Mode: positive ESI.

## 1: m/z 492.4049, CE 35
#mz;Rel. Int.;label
71.0853;0.464;C5H11+
76.9702;0.101;
78.8747;0.113;
85.1010;0.325;C6H13+
87.0440;0.159;C4H7O2+
89.0595;1.000;
133.0857;0.473;
139.0390;0.238;C7H7O3+
149.0234;0.146;C8H5O3+
170.1705;0.130;
177.1115;0.260;
179.1442;0.124;
181.0493;0.343;C9H9O4+
288.9215;0.206;
311.9723;0.133;
356.8463;0.151;
447.3468;0.551;C28H47O4+
447.4052;0.175;C29H53NO2+•
Assignment: Tentative composition C30H54NO4+. The call may need more than this one scan. Confidence 0.63. The spectrum may be mixed. Observed at 315 s.

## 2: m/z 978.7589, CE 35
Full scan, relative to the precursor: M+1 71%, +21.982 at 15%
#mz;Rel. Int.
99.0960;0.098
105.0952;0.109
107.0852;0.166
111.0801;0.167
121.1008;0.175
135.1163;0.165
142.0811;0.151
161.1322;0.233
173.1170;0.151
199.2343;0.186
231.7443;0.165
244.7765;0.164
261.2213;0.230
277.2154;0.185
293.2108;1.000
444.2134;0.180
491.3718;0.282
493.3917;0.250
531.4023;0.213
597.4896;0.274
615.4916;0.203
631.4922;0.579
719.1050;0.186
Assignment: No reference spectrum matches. Formula: undetermined. By mass alone: 173.1170 C9H17O3+, 161.1322 C12H17+, 135.1163 C10H15+, 121.1008 C9H13+, 111.0801 C7H11O+, 107.0852 C8H11+. Observed at 315 s.

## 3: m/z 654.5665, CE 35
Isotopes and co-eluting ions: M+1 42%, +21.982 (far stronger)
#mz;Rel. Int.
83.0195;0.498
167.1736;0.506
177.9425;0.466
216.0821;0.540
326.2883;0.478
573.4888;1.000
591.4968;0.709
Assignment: Tentative composition C39H76NO6+. Observed at 315 s.

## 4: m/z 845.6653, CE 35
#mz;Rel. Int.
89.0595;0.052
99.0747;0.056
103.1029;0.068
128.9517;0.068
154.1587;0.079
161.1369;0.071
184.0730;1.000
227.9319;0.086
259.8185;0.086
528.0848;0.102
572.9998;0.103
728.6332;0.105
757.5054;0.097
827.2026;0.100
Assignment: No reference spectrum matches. Formula: undetermined. By mass alone: 154.1587 C10H20N+, 89.0595 C4H9O2+. The spectrum may be mixed. Observed at 316 s.

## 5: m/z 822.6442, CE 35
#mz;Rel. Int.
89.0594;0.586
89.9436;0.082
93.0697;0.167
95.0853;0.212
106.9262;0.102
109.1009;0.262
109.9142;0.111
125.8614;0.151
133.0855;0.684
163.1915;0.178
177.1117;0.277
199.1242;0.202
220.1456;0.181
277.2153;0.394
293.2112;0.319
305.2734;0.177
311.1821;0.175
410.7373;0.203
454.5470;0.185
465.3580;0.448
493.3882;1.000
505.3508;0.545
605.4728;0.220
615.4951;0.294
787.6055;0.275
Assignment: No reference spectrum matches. Formula: undetermined. By mass alone: 133.0855 C6H13O3+, 109.1009 C8H13+, 95.0853 C7H11+, 93.0697 C7H9+, 89.0594 C4H9O2+. Possible markers: 133.0855 (polyethylene glycol unit), 89.0594 (polyethylene glycol unit). The spectrum may be mixed. Observed at 316 s.

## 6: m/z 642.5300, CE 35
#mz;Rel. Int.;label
79.0538;0.174;C6H7+
81.0696;0.412;C6H9+
85.1009;0.205;C6H13+
87.0439;0.238;C4H7O2+
89.0595;0.575;
93.0697;0.141;C7H9+
95.0854;0.480;C7H11+
97.1011;0.171;C7H13+
103.0388;0.182;C4H7O3+
107.0852;0.177;C8H11+
109.1008;0.269;C8H13+
114.0738;0.113;
121.1009;0.168;C9H13+
133.0857;0.375;
135.1164;0.093;C10H15+
191.0198;0.127;
206.1574;0.091;
223.8870;0.109;
241.2161;0.136;C15H29O2+
257.8645;0.098;
261.2210;0.262;C18H29O+
262.2530;0.243;C18H32N+
277.2162;0.191;C18H29O2+
313.2732;0.880;C19H37O3+
329.3458;0.103;
335.2583;0.297;C21H35O3+
339.2897;0.120;C21H39O3+
429.2330;0.112;
493.3909;0.148;
507.4044;1.000;
573.4869;0.789;
591.4949;0.126;
608.4216;0.115;
642.5216;0.215;C37H72NO7+ precursor
Assignment: Tentative composition C37H72NO7+. Confidence 0.56. The spectrum may be mixed. Observed at 316 s.

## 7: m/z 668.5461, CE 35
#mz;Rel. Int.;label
79.0541;0.085;C6H7+
81.0697;0.276;C6H9+
83.0854;0.123;C6H11+
85.1010;0.118;C6H13+
87.0439;0.210;C4H7O2+
89.0595;1.000;
93.0696;0.113;C7H9+
95.0853;0.260;C7H11+
97.1009;0.112;C7H13+
101.1240;0.091;
109.1010;0.165;C8H13+
117.0905;0.136;C6H13O2+
133.0858;0.617;
134.0890;0.077;
135.1168;0.117;C10H15+
177.1117;0.261;
178.1151;0.094;
221.1383;0.108;
303.0545;0.073;
318.8467;0.079;
335.2588;0.165;C24H33N+•
337.2732;0.338;C21H37O3+
339.2892;0.256;C21H39O3+
491.3735;0.281;
533.4203;0.122;
599.5026;0.521;
617.5128;0.426;
640.2361;0.081;
Assignment: Likely formula C39H70O7 ([M+NH4]+, ion C39H74NO7+). Confidence 0.75. The spectrum may be mixed. Observed at 316 s.

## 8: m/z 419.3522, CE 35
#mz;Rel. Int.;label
71.0854;0.391;C5H11+
76.9618;0.051;
85.1009;0.282;C6H13+
89.0592;0.055;
90.9765;0.091;
103.1189;0.051;
149.0231;1.000;
153.0544;0.698;C8H9O3+
282.9044;0.086;
283.2627;0.167;C18H35O2+
284.2664;0.400;
332.9450;0.062;
367.8396;0.058;
419.3524;0.375;C27H47O3+ precursor
Assignment: Likely formula C27H46O3 ([M+H]+, ion C27H47O3+). A better scan would help confirm this. Confidence 0.85. The spectrum may be mixed. Observed at 316 s.
Possible structures for C27H46O3 [M+H]+ (probability): 7% CCCCCCCCCCCCCCCCCCCCC1=CC(=O)C=C(OC)C1=O (in silico) | 3% COc1c(O)cc(O)cc1CCC(C)CCCC(C)CCCC(C)CCC=C(C)C | 90% other

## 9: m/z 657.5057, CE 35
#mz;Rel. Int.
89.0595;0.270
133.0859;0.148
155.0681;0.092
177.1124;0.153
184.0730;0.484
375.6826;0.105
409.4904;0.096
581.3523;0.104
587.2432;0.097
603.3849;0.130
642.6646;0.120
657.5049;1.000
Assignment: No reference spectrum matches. Formula: undetermined. By mass alone: 133.0859 C6H13O3+, 89.0595 C4H9O2+. Possible markers: 133.0859 (polyethylene glycol unit), 89.0595 (polyethylene glycol unit). Observed at 317 s.

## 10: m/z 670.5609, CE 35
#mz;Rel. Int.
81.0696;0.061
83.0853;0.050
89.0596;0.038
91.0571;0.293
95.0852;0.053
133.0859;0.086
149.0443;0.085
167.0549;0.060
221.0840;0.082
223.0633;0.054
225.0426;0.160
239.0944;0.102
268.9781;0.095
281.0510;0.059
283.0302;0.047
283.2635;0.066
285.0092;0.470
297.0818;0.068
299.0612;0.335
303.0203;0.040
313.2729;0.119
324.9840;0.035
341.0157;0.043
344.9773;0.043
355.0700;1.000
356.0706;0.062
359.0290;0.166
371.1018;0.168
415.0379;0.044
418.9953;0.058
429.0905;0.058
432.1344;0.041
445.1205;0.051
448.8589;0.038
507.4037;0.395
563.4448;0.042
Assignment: Reads as siloxane background ion. Confidence 0.95. The spectrum may be mixed. Observed at 317 s.

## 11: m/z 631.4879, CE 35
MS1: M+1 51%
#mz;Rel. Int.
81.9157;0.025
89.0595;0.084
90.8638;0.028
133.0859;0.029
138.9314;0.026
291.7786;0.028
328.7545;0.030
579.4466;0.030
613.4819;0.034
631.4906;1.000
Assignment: The ion is C37H68NaO6+. A better scan would help confirm this. Observed at 318 s.

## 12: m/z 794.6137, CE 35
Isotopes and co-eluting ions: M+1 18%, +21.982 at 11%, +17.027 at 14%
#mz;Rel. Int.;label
91.0541;0.082;C7H7+
91.8623;0.059;
93.0694;0.074;C7H9+
100.9725;0.099;
108.8876;0.082;
109.1010;0.197;C8H13+
121.1010;0.083;C9H13+
137.9342;0.098;
143.9906;0.088;
178.1423;0.123;C8H20NO3+
231.2693;0.125;
240.2268;0.111;
277.2152;0.160;C18H29O2+
293.2108;1.000;C18H29O3+
465.3568;0.305;C28H49O5+
467.3740;0.531;
489.3535;0.148;
505.3528;0.204;C30H49O6+
521.3478;0.537;C30H49O7+
605.4802;0.459;
637.2308;0.140;
Assignment: Tentative composition C46H84NO9+. Another ion of the same compound would help confirm this. Confidence 0.69. Observed at 318 s.

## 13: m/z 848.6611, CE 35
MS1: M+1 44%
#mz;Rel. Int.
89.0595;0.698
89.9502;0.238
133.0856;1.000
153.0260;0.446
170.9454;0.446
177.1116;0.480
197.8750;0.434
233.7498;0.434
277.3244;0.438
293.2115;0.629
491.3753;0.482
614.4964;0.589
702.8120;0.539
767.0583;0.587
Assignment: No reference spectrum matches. Formula: undetermined. By mass alone: 133.0856 C6H13O3+, 89.0595 C4H9O2+. Possible markers: 133.0856 (polyethylene glycol unit), 89.0595 (polyethylene glycol unit). Observed at 318 s.

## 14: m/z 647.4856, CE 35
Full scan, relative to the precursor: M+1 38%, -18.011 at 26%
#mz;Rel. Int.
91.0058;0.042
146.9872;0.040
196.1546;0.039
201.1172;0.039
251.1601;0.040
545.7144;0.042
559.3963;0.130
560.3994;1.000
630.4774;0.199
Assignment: Tentative composition C37H68NaO7+. Another ion of the same compound would help confirm this. Observed at 319 s.

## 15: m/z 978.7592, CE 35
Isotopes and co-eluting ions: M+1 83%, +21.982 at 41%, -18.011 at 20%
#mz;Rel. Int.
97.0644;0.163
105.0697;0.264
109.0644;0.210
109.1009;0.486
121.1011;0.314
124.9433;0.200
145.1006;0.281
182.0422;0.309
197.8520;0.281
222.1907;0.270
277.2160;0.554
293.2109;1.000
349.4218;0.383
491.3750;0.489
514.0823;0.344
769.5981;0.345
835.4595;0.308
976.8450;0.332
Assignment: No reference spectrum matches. Formula: undetermined. By mass alone: 145.1006 C11H13+, 121.1011 C9H13+, 109.1009 C8H13+, 109.0644 C7H9O+, 105.0697 C8H9+, 97.0644 C6H9O+. Observed at 319 s.

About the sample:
Species: Homo sapiens
MS platform: Obitrap ID-X Tribrid
Study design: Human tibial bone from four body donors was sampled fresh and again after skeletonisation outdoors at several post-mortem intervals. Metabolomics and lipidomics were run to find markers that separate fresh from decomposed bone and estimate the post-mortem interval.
Run details: material: tibial bone; decomposition stage: Fresh; clinical group: deceased body donor; method: reversed-phase C18, positive ESI, lipidomics; time: 2-10 days (fresh, pre-placement)
Data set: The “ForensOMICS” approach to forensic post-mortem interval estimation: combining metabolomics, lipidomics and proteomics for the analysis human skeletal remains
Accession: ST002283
